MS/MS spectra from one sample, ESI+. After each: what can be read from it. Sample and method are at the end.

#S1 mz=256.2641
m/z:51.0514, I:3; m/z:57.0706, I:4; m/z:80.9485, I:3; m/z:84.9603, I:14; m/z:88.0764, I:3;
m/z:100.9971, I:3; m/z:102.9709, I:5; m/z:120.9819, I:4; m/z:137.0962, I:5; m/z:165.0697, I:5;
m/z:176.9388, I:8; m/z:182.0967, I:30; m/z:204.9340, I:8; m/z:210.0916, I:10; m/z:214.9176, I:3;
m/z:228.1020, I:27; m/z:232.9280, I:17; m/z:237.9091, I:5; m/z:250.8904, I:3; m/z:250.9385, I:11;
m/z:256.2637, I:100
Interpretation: Tentative composition C16H34NO+. This spectrum alone may not be enough to confirm it. Observed at 490 s.

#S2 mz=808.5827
m/z:64.9783, I:4; m/z:67.0552, I:5, annotation:C5H7+; m/z:69.0707, I:5, annotation:C5H9+; m/z:71.0739, I:5; m/z:80.9484, I:10;
m/z:81.0706, I:7, annotation:C6H9+; m/z:83.0862, I:4, annotation:C6H11+; m/z:86.0971, I:40, annotation:C5H12N+; m/z:95.0861, I:9, annotation:C7H11+; m/z:97.1017, I:7, annotation:C7H13+;
m/z:104.9318, I:3; m/z:135.1171, I:4, annotation:C10H15+; m/z:146.9819, I:100, annotation:C2H5NaO4P+; m/z:187.0764, I:4; m/z:507.7072, I:4;
m/z:625.5148, I:10
Interpretation: C44H84NNaO8P+; most likely C44H84NO8P as [M+Na]+. No structure assigned. Class: Glycerophospholipids. Observed at 299 s.

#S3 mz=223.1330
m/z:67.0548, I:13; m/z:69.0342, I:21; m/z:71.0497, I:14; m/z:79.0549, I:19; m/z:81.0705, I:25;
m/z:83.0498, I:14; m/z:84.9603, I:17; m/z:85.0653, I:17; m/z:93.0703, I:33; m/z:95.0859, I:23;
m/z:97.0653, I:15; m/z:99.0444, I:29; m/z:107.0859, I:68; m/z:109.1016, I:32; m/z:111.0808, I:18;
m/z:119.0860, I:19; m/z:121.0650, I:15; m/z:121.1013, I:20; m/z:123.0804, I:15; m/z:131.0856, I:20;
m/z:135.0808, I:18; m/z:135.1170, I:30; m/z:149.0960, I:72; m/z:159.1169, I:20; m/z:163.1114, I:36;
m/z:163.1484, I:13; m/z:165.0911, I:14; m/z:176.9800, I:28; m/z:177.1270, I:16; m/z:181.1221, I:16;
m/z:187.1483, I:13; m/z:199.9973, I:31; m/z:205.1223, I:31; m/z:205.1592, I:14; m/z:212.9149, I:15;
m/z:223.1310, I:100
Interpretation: Losses from the precursor: H2O to 205.1223, C2H2O to 181.1221, C2H4O2 to 163.1114, CH2O2 + H2O to 159.1169. Fragments with one fitting formula: 163.1484 C12H19+, 159.1169 C12H15+, 135.1170 C10H15+, 135.0808 C9H11O+, 131.0856 C10H11+, 123.0804 C8H11O+, 121.1013 C9H13+, 121.0650 C8H9O+, 119.0860 C9H11+, 111.0808 C7H11O+, 109.1016 C8H13+, 107.0859 C8H11+, 99.0444 C5H7O2+, 97.0653 C6H9O+, 95.0859 C7H11+, 93.0703 C7H9+, 85.0653 C5H9O+, 83.0498 C5H7O+, 81.0705 C6H9+, 79.0549 C6H7+, 71.0497 C4H7O+, 67.0548 C5H7+. Observed at 123 s.

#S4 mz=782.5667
m/z:55.0552, I:4, annotation:C4H7+; m/z:57.0710, I:7, annotation:C4H9+; m/z:64.9784, I:5; m/z:67.0550, I:5, annotation:C5H7+; m/z:69.0708, I:6, annotation:C5H9+;
m/z:80.9486, I:26; m/z:81.0706, I:8, annotation:C6H9+; m/z:82.9459, I:8; m/z:83.0862, I:6, annotation:C6H11+; m/z:86.0970, I:53, annotation:C5H12N+;
m/z:95.0864, I:10, annotation:C7H11+; m/z:97.1017, I:6, annotation:C7H13+; m/z:102.0334, I:5, annotation:C7H4N+; m/z:146.9818, I:100, annotation:C2H5NaO4P+; m/z:184.0735, I:40;
m/z:194.0546, I:7; m/z:284.3557, I:6; m/z:288.1710, I:7, annotation:C12H28NNaO3P+; m/z:302.9019, I:5; m/z:426.1994, I:6;
m/z:599.4991, I:12; m/z:707.1270, I:7; m/z:723.4774, I:7
Interpretation: Tentative composition C42H82NNaO8P+. Observed at 312 s.

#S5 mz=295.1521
m/z:57.0707, I:11, annotation:C4H9+; m/z:67.0551, I:6, annotation:C5H7+; m/z:69.0707, I:9, annotation:C5H9+; m/z:80.9485, I:21; m/z:81.0705, I:9, annotation:C6H9+;
m/z:83.0863, I:6, annotation:C6H11+; m/z:84.9603, I:16; m/z:90.9773, I:16; m/z:95.0860, I:14, annotation:C7H11+; m/z:99.0444, I:6, annotation:C5H7O2+ (loss of C9H17NaO3);
m/z:107.0859, I:8, annotation:C8H11+ (loss of C6H13NaO5); m/z:109.1016, I:11, annotation:C8H13+ (loss of C6H11NaO5); m/z:121.1013, I:7, annotation:C9H13+ (loss of C5H11NaO5); m/z:123.0421, I:28, annotation:C5H8NaO2+ (loss of C9H16O3); m/z:123.0807, I:8, annotation:C8H11O+ (loss of C6H13NaO4);
m/z:123.1168, I:5, annotation:C9H15+ (loss of C5H9NaO5); m/z:133.0648, I:8, annotation:C9H9O+ (loss of C5H15NaO4); m/z:133.1011, I:5, annotation:C10H13+ (loss of C4H11NaO5); m/z:137.0580, I:6, annotation:C6H10NaO2+ (loss of C8H14O3); m/z:137.0965, I:7, annotation:C9H13O+ (loss of C5H11NaO4);
m/z:149.1323, I:9, annotation:C11H17+ (loss of C3H7NaO5); m/z:169.0461, I:5; m/z:179.0685, I:18, annotation:C8H12NaO3+ (loss of C6H12O2); m/z:179.1051, I:9, annotation:C9H16NaO2+ (loss of C5H8O3); m/z:181.0836, I:11, annotation:C8H14NaO3+ (loss of C6H10O2);
m/z:195.0993, I:15, annotation:C9H16NaO3+ (loss of C5H8O2); m/z:217.0422, I:6; m/z:219.0568, I:17; m/z:221.1167, I:12; m/z:223.0957, I:6;
m/z:235.0600, I:22; m/z:235.1310, I:11, annotation:C12H20NaO3+ (loss of C2H4O2); m/z:237.1099, I:53, annotation:C11H18NaO4+ (loss of C3H6O); m/z:248.8512, I:10; m/z:277.2161, I:15;
m/z:295.1520, I:100, annotation:precursor
Interpretation: Tentative composition C14H24NaO5+. Observed at 296 s.

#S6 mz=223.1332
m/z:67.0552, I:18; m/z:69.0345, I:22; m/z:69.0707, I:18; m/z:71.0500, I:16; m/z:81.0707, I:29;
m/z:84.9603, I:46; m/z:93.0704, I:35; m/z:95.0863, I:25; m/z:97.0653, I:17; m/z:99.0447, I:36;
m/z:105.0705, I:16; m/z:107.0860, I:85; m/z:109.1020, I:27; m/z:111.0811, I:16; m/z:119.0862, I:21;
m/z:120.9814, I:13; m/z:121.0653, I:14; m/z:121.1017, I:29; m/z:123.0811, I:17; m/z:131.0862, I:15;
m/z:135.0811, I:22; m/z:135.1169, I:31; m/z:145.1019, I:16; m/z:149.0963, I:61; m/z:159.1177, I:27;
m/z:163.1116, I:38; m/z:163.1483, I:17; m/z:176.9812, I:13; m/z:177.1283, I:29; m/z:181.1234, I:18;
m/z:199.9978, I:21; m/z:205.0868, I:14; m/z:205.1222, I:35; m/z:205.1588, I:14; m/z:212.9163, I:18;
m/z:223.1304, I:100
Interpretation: Losses from the precursor: H2O to 205.1222, CH2O2 to 177.1283, C2H4O2 to 163.1116, CH2O2 + H2O to 159.1177. Fragments with one fitting formula: 163.1483 C12H19+, 159.1177 C12H15+, 149.0963 C10H13O+, 145.1019 C11H13+, 135.1169 C10H15+, 135.0811 C9H11O+, 131.0862 C10H11+, 123.0811 C8H11O+, 121.1017 C9H13+, 121.0653 C8H9O+, 119.0862 C9H11+, 111.0811 C7H11O+, 107.0860 C8H11+, 105.0705 C8H9+, 99.0447 C5H7O2+, 97.0653 C6H9O+, 93.0704 C7H9+. Observed at 513 s.

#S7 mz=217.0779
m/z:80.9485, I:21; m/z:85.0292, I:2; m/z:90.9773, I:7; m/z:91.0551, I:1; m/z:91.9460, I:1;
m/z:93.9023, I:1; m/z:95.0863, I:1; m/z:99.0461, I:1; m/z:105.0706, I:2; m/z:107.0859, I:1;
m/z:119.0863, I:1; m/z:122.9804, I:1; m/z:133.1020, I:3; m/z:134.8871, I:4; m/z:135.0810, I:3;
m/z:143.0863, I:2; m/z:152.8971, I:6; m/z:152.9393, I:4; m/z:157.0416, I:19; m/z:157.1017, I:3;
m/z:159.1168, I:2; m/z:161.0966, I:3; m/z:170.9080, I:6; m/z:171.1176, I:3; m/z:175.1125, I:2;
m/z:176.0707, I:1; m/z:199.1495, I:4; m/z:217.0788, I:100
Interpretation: Tentative composition C13H14OP+. Observed at 239 s.

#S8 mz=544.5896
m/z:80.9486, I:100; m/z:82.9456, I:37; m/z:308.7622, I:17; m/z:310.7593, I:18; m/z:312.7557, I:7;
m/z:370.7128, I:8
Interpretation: Reads as inorganic or metal-containing ion. Observed at 215 s.

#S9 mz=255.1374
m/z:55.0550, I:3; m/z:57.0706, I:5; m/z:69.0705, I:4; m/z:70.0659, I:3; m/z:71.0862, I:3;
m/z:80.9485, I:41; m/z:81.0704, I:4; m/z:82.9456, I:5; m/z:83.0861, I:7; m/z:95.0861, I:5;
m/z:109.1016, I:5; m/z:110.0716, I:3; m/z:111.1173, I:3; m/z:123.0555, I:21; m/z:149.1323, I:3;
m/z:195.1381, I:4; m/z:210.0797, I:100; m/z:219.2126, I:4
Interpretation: Losses from the precursor: C2H7N to 210.0797. Fragments with one fitting formula: 95.0861 C7H11+, 83.0861 C6H11+. Observed at 18 s.

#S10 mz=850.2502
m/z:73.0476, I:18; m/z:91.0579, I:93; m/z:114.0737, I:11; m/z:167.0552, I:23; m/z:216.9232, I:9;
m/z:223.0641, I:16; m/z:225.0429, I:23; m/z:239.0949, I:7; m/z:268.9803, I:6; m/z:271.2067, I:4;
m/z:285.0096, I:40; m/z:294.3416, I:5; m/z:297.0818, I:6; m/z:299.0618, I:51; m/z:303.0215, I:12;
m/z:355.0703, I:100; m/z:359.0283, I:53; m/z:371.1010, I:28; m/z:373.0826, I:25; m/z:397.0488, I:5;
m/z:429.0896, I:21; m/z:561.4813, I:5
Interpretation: Reads as siloxane background ion. Observed at 364 s.

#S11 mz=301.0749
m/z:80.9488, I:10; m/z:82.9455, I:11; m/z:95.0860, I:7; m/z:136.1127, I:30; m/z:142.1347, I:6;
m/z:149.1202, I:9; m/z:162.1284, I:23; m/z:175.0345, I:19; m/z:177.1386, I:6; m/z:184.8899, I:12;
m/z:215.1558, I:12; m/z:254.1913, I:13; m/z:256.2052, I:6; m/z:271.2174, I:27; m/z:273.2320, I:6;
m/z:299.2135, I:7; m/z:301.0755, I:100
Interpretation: Fragments with one fitting formula: 95.0860 C7H11+. Observed at 332 s.

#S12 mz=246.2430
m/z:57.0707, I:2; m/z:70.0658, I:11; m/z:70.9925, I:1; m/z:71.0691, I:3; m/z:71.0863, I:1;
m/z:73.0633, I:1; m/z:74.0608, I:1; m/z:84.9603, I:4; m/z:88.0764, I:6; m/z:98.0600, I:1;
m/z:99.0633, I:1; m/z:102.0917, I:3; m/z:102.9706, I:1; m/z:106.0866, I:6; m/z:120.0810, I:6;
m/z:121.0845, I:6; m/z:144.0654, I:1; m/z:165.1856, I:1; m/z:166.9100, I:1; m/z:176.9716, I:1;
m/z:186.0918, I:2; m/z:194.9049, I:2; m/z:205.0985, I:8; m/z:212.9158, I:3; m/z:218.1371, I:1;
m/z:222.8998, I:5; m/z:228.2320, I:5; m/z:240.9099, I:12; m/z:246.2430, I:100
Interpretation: Tentative composition C14H32NO2+. Observed at 224 s.

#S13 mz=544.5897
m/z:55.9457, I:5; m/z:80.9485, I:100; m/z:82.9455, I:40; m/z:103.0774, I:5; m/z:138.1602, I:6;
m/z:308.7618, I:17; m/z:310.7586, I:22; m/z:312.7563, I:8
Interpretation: Reads as inorganic or metal-containing ion. Observed at 270 s.

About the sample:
Instrument: Q Exactive
Run type: standard
Material: phenylalanine-conjugated bile acid standard
Dataset: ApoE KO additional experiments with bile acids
Keywords: Fecal, Mice, Bile acids
